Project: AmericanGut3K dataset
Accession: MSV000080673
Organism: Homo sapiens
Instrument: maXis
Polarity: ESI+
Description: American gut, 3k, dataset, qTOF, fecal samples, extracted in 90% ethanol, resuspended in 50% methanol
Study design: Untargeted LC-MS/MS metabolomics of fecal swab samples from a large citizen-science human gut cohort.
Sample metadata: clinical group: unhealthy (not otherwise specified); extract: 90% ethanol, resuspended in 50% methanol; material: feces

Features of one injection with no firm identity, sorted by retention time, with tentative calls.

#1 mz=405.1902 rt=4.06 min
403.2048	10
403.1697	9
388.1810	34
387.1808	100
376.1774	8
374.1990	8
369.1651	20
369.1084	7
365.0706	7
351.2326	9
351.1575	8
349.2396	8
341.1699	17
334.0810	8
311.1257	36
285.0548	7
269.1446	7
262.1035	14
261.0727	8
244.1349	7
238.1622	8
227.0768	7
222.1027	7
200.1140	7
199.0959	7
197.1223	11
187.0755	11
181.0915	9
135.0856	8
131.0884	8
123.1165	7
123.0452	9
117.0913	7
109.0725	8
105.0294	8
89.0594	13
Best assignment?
Likely formula C22H28O7 ([M+H]+, ion C22H29O7+). Estimated probability 0.82.
Peak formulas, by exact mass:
  89.0594: C4H9O2+
  117.0913: C6H13O2+
  123.1165: C9H15+
  187.0755: C12H11O2+
  199.0959: C10H15O4+
  311.1257: C19H19O4+ loss of C3H10O3
  351.1575: C22H23O4+ loss of 3 H2O
  387.1808: C22H27O6+ loss of H2O

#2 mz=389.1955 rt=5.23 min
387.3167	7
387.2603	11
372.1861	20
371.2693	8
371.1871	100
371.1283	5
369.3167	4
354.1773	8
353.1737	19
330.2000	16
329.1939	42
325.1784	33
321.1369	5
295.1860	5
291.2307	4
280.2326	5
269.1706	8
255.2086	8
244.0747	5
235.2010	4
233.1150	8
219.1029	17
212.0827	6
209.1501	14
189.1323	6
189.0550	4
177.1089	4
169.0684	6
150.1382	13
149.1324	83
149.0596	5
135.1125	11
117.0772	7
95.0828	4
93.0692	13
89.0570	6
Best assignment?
Tentative composition C22H29O6+.

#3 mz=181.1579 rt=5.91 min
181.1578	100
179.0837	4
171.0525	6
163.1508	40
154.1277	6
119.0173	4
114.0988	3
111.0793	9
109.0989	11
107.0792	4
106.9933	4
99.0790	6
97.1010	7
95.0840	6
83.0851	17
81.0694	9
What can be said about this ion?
Likely formula C12H20O ([M+H]+, ion C12H21O+).

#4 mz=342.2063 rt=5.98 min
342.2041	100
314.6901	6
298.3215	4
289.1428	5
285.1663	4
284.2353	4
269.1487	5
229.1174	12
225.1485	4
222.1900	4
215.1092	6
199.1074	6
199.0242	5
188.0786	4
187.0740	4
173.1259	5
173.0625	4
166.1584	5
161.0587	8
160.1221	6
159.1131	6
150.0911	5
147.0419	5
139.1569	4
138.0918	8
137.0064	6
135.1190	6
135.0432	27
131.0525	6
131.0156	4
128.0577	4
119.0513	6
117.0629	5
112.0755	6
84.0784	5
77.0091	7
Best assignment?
Tentative composition C21H28NO3+.

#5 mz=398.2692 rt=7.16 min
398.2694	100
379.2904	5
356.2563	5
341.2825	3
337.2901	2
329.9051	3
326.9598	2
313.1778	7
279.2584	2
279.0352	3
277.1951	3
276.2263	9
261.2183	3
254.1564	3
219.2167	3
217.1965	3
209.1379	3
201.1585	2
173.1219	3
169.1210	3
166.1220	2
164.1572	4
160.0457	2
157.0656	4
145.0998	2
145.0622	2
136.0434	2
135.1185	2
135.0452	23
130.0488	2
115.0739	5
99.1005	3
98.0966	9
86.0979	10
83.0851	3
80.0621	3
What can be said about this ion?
Likely formula C25H35NO3 ([M+H]+, ion C25H36NO3+).

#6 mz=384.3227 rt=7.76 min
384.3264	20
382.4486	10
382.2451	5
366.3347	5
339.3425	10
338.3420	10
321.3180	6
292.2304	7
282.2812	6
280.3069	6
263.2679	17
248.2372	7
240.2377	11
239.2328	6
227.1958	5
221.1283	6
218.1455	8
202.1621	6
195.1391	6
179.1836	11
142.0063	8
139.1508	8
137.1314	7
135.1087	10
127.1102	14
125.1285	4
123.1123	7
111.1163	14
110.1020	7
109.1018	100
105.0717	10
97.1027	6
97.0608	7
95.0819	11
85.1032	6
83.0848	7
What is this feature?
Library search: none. Formula: undetermined. Fragments with one fitting formula: 137.1314 C10H17+, 111.1163 C8H15+, 83.0848 C6H11+.

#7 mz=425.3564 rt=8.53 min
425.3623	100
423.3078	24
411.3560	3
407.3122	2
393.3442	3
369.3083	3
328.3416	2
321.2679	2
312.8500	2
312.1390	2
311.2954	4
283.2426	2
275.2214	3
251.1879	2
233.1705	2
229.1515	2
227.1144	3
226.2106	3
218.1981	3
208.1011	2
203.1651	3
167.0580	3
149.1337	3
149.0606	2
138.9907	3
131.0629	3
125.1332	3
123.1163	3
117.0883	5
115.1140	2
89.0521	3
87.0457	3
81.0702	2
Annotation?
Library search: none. Formula: undetermined. Fragments with one fitting formula: 123.1163 C9H15+, 81.0702 C6H9+.

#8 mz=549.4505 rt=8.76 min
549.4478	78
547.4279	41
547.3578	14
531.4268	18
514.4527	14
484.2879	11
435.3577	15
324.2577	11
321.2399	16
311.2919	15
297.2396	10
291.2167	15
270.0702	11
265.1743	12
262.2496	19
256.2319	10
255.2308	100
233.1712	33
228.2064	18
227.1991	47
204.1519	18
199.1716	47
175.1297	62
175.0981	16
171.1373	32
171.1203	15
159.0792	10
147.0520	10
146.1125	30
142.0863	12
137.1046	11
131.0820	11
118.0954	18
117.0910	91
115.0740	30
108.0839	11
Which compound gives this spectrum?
Tentative composition C32H62NaO5+. Another ion of the same compound would help confirm this.

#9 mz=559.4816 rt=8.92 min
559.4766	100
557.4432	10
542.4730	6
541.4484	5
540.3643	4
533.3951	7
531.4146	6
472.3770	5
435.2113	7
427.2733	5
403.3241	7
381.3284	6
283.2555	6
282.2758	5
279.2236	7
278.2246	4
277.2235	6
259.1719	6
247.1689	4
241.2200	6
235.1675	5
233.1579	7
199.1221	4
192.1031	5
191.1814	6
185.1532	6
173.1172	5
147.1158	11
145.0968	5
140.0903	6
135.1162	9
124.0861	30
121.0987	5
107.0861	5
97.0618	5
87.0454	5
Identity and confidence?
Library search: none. Formula: undetermined. Fragments with one fitting formula: 173.1172 C9H17O3+, 147.1158 C11H15+, 145.0968 C6H13N2O2+, 135.1162 C10H15+, 124.0861 C6H10N3+.

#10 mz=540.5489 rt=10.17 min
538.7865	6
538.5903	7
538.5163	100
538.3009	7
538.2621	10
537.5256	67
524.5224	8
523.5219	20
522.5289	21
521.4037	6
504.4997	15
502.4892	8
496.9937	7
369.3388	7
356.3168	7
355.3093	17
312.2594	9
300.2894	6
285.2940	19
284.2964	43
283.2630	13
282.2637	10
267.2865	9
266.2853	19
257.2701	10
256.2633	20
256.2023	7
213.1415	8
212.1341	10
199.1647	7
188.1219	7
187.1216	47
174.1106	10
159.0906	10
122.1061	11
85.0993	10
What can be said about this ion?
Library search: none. Formula: undetermined. Neutral losses: NH3 to 523.5219. Fragments with one fitting formula: 159.0906 C10H11N2+.
